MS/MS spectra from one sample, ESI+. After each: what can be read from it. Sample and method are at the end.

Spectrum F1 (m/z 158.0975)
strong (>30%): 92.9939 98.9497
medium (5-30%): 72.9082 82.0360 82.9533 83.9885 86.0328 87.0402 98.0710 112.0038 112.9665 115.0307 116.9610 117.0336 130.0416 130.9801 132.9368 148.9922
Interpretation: Not annotated. Eluted at 1.0 min.

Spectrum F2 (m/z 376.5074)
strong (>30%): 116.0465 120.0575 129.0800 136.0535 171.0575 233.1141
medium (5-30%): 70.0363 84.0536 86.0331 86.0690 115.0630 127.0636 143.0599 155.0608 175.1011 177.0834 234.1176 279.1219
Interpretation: Reads as inorganic or metal-containing ion. This scan alone may not settle the call. Eluted at 1.1 min.

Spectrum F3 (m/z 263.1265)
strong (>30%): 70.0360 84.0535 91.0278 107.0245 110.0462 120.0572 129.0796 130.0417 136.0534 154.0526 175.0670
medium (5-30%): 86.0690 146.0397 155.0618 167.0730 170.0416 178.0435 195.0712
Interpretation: No confident match or formula. Eluted at 1.1 min.

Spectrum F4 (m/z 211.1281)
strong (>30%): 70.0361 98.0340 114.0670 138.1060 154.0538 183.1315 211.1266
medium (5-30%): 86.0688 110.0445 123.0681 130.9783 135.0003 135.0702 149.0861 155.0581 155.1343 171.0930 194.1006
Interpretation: Neutral losses: NH3 to 194.1006. Eluted at 1.1 min.

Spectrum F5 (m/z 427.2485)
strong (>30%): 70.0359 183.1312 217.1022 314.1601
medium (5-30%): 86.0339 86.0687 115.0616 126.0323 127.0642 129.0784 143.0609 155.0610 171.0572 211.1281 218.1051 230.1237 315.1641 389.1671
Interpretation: Fragments with one fitting formula: 143.0609 C9H7N2+. Eluted at 1.1 min.

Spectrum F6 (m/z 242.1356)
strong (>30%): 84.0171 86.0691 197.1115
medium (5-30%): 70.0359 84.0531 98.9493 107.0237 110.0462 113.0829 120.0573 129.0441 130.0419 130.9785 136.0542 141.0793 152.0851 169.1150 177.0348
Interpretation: No confident match or formula. Eluted at 1.2 min.

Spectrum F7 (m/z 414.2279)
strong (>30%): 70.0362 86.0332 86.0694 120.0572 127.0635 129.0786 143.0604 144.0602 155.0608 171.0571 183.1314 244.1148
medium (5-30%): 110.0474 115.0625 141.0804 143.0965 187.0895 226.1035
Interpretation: Fragments with one fitting formula: 155.0608 C10H7N2+, 143.0604 C9H7N2+. Eluted at 1.4 min.

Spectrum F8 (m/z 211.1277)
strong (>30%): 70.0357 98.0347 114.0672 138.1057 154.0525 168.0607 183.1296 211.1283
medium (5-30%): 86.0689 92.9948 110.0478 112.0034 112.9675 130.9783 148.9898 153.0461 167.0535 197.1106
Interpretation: Not annotated. Eluted at 1.6 min.

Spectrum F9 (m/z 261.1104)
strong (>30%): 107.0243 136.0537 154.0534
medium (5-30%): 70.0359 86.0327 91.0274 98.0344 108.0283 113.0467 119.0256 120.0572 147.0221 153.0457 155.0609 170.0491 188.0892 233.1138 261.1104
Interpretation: Fragments with one fitting formula: 155.0609 C10H7N2+, 98.0344 C3H4N3O+. Eluted at 1.6 min.

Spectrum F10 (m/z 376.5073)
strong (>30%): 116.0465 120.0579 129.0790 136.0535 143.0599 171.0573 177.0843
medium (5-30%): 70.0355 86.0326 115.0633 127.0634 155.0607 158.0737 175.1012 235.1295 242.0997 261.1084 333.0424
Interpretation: Reads as inorganic or metal-containing ion. This scan alone may not settle the call. Eluted at 1.6 min.

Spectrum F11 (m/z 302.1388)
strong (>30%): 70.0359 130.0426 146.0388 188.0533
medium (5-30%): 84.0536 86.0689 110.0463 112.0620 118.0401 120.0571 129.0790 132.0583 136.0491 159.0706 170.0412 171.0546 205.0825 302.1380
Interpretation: Fragments with one fitting formula: 118.0401 C6H4N3+. Eluted at 1.7 min.

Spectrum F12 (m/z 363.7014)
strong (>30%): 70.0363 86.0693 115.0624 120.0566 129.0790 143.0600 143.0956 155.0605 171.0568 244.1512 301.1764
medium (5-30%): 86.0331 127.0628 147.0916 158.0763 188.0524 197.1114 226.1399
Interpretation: Fragments with one fitting formula: 147.0916 C9H11N2+, 143.0600 C9H7N2+. Eluted at 1.7 min.

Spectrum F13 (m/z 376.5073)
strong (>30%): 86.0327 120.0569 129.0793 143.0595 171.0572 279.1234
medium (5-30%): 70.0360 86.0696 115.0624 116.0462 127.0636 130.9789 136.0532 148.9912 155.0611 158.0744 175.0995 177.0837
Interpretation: Reads as inorganic or metal-containing ion. This scan alone may not settle the call. Eluted at 2.0 min.

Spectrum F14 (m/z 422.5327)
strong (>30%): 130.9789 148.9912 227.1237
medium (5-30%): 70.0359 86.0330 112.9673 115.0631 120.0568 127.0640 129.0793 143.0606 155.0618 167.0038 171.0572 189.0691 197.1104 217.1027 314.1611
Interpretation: Reads as inorganic or metal-containing ion. This scan alone may not settle the call. Eluted at 2.0 min.

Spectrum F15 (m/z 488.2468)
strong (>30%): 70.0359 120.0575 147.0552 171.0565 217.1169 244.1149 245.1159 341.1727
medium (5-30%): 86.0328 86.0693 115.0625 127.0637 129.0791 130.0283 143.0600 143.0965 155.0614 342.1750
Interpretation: Fragments with one fitting formula: 143.0600 C9H7N2+. Eluted at 2.1 min.

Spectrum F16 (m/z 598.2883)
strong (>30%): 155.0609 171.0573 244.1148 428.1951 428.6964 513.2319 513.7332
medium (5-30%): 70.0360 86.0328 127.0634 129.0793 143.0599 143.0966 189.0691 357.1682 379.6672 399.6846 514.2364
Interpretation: Fragments with one fitting formula: 155.0609 C10H7N2+, 143.0599 C9H7N2+. Eluted at 2.3 min.

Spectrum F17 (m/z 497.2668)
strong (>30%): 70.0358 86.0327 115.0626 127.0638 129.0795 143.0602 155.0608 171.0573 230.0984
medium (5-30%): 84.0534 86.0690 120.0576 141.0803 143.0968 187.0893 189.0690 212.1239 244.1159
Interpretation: Fragments with one fitting formula: 155.0608 C10H7N2+, 143.0602 C9H7N2+. Eluted at 2.3 min.

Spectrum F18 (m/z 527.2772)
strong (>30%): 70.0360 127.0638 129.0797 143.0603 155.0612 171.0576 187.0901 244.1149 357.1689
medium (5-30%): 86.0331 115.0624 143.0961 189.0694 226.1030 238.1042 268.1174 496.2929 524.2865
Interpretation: Fragments with one fitting formula: 143.0603 C9H7N2+. Eluted at 2.3 min.

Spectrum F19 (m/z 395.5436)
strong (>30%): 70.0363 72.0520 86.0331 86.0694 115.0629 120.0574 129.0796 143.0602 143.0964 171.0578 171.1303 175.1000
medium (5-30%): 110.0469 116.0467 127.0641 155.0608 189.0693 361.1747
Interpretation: Fragments with one fitting formula: 155.0608 C10H7N2+, 143.0602 C9H7N2+. Eluted at 2.4 min.

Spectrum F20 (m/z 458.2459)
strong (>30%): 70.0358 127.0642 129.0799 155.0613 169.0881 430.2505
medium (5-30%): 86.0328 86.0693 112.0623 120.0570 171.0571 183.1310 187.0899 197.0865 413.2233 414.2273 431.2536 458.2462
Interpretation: Neutral losses: CO to 430.2505, CH3NO to 413.2233. Eluted at 2.6 min.

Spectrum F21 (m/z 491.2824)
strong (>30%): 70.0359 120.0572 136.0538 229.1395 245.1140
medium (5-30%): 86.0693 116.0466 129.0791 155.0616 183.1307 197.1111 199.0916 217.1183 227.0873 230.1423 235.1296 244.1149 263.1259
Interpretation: Unknown. Eluted at 2.9 min.

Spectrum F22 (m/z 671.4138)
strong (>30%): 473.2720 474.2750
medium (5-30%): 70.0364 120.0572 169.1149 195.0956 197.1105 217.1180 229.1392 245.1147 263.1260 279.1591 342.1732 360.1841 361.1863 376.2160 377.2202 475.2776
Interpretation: Best ion formula, uncertain: C35H55N6O7+. This spectrum alone may not be enough to confirm it. Eluted at 3.4 min.
Fragment ions: 120.0572 C8H8O+•; 217.1180 C9H17N2O4+; 245.1147 C11H13N6O+; 279.1591 C16H23O4+; 360.1841 C23H24N2O2+•; 473.2720 C20H37N6O7+

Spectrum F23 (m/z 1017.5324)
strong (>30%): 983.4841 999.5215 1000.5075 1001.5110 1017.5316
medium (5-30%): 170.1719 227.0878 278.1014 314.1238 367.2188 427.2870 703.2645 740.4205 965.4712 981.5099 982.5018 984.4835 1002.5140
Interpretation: Neutral losses: H2O to 999.5215, 2 H2O to 981.5099. Eluted at 3.9 min.

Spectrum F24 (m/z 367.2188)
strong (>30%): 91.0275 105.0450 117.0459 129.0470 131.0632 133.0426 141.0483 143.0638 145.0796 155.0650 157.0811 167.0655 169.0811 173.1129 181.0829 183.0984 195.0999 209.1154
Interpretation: Fragments with one fitting formula: 105.0450 C6H5N2+. Eluted at 3.9 min.

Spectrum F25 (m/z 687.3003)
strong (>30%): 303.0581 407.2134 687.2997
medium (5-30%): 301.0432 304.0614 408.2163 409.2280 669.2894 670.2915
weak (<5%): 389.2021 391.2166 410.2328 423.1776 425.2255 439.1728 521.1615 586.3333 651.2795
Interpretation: Ranked ion formulas (unconfirmed): C37H46ClF2N2O6+ 0.85. Top candidate: [M+H]+ of C37H45ClF2N2O6. Assuming C37H46ClF2N2O6+: main product ions: 669.2894 C37H44ClF2N2O5+, 439.1728 C26H25F2O4+. Neutral losses: H2O to 669.2894. Eluted at 3.9 min.

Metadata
Species named by the depositors: Skin microbe isolates
MS platform: impact HD
Medium: TSB
Extract: SPE HLB, 100% MeOH elution
Setting: human skin isolate
Material: culture extract of skin isolate
Project: Human Skin Microbiome Isolates
